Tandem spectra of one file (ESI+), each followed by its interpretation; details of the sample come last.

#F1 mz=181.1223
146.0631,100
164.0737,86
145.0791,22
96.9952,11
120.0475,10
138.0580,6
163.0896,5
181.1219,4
Ion formula C11H17O2+; adduct and structure open. A better scan would help confirm this. Much of the strong signal is not assigned to this ion. Retention 0.6 min.

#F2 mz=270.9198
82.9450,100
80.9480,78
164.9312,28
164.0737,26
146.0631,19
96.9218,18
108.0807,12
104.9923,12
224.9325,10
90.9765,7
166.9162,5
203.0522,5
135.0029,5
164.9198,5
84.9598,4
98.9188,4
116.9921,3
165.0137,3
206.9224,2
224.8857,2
Reads as inorganic or metal-containing ion. Retention 0.6 min.

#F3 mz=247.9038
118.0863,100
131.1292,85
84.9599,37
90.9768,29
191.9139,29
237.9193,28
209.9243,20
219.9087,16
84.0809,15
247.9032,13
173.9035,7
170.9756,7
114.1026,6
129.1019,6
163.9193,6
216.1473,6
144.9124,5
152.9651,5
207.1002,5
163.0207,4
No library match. Formula: undetermined. Losses from the precursor: CO to 219.9087. Retention 0.6 min.

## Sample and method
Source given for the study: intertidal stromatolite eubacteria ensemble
Instrument: Q Exactive
Setting: stromatolite barrage pool
Material: pool water (dissolved organic matter)
Site: S2
Method: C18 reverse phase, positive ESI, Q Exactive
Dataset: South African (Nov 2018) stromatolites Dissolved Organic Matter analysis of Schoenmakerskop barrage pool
